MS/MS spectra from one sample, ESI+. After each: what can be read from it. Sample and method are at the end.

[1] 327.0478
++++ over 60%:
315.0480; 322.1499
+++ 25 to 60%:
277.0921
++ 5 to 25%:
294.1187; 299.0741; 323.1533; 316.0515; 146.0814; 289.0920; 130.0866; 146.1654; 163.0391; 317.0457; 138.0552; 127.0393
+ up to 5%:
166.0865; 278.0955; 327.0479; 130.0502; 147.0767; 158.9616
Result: Best ion formula, uncertain: C15H12NaO7+. Some main peaks are unassigned, so the spectrum may be mixed.

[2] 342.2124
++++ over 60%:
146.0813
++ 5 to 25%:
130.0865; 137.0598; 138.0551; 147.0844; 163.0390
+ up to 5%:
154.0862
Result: Candidate ion formulas, none certain: C14H32NO8+ (score 0.83, explains 69%). Under C14H32NO8+: peaks explained: 163.0390 C9H7O3+, 154.0862 C8H12NO2+, 137.0598 C8H9O2+. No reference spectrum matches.

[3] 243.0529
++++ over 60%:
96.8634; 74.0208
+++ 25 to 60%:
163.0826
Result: Composition C11H12KN2O2+; not identified further. Another ion of the same compound would help confirm this. Some main peaks are unassigned, so the spectrum may be mixed.

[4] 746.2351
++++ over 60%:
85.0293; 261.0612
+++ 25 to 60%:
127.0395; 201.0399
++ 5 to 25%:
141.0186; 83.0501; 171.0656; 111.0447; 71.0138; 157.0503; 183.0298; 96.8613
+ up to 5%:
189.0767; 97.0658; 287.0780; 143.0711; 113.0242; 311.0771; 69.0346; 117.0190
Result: Ion C28H44NO22+, likely [M+NH4]+ of C28H40O22; structure open. Estimated probability 0.84.
Peak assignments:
m/z 287.0780 C12H15O8+
m/z 261.0612 C10H13O8+
m/z 201.0399 C8H9O6+
m/z 189.0767 C8H13O5+
m/z 183.0298 C8H7O5+
m/z 171.0656 C8H11O4+
m/z 157.0503 C7H9O4+
m/z 141.0186 C6H5O4+
m/z 127.0395 C6H7O3+
m/z 111.0447 C6H7O2+
m/z 97.0658 C6H9O+
m/z 85.0293 C4H5O2+
m/z 83.0501 C5H7O+
m/z 71.0138 C3H3O2+

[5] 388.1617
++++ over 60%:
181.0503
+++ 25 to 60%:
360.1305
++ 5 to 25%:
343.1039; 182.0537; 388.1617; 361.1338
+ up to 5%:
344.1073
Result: Mass differences fit C2H7N to 343.1039. No confident formula. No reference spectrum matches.

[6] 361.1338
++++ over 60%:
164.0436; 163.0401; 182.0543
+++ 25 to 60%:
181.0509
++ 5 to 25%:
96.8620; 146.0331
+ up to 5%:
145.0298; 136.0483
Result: Best ion formula, uncertain: C15H22NO9+. What was isolated is the M+1 isotope of that ion.

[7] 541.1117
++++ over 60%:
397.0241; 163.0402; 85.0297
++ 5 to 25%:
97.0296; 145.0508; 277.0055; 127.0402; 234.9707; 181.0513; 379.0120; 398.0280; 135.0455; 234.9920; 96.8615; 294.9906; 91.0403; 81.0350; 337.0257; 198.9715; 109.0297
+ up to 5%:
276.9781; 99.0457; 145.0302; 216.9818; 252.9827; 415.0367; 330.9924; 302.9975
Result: Fragments with one fitting formula: 127.0402 C6H7O3+, 109.0297 C6H5O2+, 97.0296 C5H5O2+. No confident formula. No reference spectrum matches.

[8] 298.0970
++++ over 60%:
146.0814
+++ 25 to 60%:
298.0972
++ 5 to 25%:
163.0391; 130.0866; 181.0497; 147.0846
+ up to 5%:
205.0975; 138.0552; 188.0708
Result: [M+H]+ of C11H15N5O3S, probably 5'-methylthioadenosine, CSCC1OC(n2cnc3c(N)ncnc32)C(O)C1O. Class: 5'-deoxyribonucleosides. This scan alone may not settle the call. Estimated probability 0.89.
Chance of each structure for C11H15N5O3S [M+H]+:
5'-methylthioadenosine, CSCC1OC(n2cnc3c(N)ncnc32)C(O)C1O, p=0.89
not listed, p=0.11
Peak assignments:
m/z 298.0972 C11H16N5O3S+ (precursor)
m/z 181.0497 C7H7N3O3+•
m/z 146.0814 C6H12NO3+ loss of C5H4N4S
m/z 130.0866 C6H12NO2+ loss of C5H4N4OS

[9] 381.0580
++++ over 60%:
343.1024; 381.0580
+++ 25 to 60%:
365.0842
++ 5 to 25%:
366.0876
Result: Composition C15H18KO9+; not identified further. Another ion of the same compound would help confirm this. Some main peaks are unassigned, so the spectrum may be mixed.

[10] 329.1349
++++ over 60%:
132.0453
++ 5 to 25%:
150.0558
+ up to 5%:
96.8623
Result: Candidate ion formulas, none certain: C14H21N2O7+ (score 0.36, explains 68%). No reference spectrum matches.

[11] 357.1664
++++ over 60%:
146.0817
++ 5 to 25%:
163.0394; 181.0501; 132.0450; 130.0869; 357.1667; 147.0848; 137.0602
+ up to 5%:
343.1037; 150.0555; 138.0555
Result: Fragments with one fitting formula: 146.0817 C6H12NO3+, 130.0869 C6H12NO2+. Candidate ion formulas, none certain: C16H25N2O7+ (score 0.38, explains 79%). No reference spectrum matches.

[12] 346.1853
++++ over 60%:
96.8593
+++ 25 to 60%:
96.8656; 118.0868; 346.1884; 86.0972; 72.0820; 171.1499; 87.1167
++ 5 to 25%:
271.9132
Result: Fragments with one fitting formula: 118.0868 C5H12NO2+, 87.1167 C6H15+, 86.0972 C5H12N+. Commonly read as 86.0972 (leucine or isoleucine immonium), though other structures fit. No confident formula. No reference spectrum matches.

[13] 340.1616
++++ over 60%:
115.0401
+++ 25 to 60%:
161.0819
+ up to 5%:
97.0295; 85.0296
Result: Fragments with one fitting formula: 115.0401 C5H7O3+. Candidate ion formulas, none certain: C13H26NO9+ (score 0.19, explains 77%). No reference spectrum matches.

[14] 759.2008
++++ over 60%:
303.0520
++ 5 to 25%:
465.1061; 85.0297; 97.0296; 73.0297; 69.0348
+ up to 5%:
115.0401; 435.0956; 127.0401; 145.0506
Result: Tentatively O=c1c(OC2OC(CO)C(O)C(O)C2OC2OCC(O)C(O)C2O)c(-c2ccc(O)c(O)c2)oc2cc(OC3OC(CO)C(O)C(O)C3O)cc(O)c12 or a related isomer (C32H38O21, [M+H]+). Class: Flavonoids. Estimated probability 0.53.
Chance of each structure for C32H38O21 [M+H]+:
O=c1c(OC2OC(CO)C(O)C(O)C2OC2OCC(O)C(OC3OC(CO)C(O)C(O)C3O)C2O)c(-c2ccc(O)c(O)c2)oc2cc(O)cc(O)c12, p=0.07
O=c1c(OC2OC(CO)C(O)C(O)C2OC2OCC(O)C(O)C2O)c(-c2ccc(O)c(O)c2)oc2cc(OC3OC(CO)C(O)C(O)C3O)cc(O)c12, p=0.04
not listed, p=0.89
Peak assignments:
m/z 465.1061 C21H21O12+
m/z 303.0520 C15H11O7+
m/z 115.0401 C5H7O3+
m/z 97.0296 C5H5O2+
m/z 85.0297 C4H5O2+
m/z 73.0297 C3H5O2+
m/z 69.0348 C4H5O+

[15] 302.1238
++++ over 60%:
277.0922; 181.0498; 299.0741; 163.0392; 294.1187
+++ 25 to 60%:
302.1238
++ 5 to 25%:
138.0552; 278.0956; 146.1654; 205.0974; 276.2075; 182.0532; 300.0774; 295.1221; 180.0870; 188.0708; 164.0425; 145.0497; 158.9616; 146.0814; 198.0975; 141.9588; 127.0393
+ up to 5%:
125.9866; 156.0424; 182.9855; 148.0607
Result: Composition C13H20NO7+; not identified further. This scan alone may not settle the call. Some main peaks are unassigned, so the spectrum may be mixed.

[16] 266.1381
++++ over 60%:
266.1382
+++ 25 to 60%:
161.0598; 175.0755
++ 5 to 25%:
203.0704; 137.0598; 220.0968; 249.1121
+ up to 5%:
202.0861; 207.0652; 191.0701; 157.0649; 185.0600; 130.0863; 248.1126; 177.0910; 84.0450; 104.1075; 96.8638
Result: Mass differences fit NH3 to 249.1121, C2H6O to 220.0968, C3H9NO2 to 175.0755. Candidate ion formulas, none certain: C14H20NO4+ (score 0.68, explains 79%). Under C14H20NO4+: peaks explained: 220.0968 C12H14NO3+, 207.0652 C11H11O4+, 203.0704 C12H11O3+, 185.0600 C12H9O2+, 177.0910 C11H13O2+, 175.0755 C11H11O2+, 161.0598 C10H9O2+, 157.0649 C11H9O+, 137.0598 C8H9O2+. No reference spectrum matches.

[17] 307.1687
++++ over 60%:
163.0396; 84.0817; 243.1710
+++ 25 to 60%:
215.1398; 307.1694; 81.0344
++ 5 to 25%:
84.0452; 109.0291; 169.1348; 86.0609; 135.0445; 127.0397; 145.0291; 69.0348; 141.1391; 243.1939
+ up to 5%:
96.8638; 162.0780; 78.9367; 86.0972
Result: Candidate ion formulas, none certain: C13H27N2O4S+ (score 0.77, explains 86%). If right, neutral C13H26N2O4S, [M+H]+. Under C13H27N2O4S+: assigned ions: 243.1710 C12H23N2O3+, 215.1398 C10H19N2O3+, 169.1348 C9H17N2O+, 163.0396 C9H7O3+, 145.0291 C9H5O2+, 141.1391 C8H17N2+, 135.0445 C8H7O2+, 127.0397 C6H7O3+, 109.0291 C6H5O2+, 86.0609 C4H8NO+, 84.0817 C5H10N+, 84.0452 C4H6NO+, 81.0344 C5H5O+, 69.0348 C4H5O+. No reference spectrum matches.

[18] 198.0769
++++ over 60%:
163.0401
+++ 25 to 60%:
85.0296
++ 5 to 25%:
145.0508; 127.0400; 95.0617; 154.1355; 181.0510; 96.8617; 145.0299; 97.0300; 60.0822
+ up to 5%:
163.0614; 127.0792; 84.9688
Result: Mass differences fit H2O + NH3 to 163.0401. Candidate ion formulas, none certain: C9H12NO4+ (score 0.60, explains 58%). Under C9H12NO4+: assigned ions: 181.0510 C9H9O4+, 163.0401 C9H7O3+, 145.0508 C6H9O4+, 145.0299 C9H5O2+, 127.0400 C6H7O3+, 85.0296 C4H5O2+. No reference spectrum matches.

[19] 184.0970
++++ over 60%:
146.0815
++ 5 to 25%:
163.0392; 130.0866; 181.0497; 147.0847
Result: Ion C9H14NO3+, likely [M+H]+ of C9H13NO3; structure open. Estimated probability 0.88.
Peak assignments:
m/z 146.0815 C6H12NO3+ loss of C3H2
m/z 130.0866 C6H12NO2+ loss of C3H2O
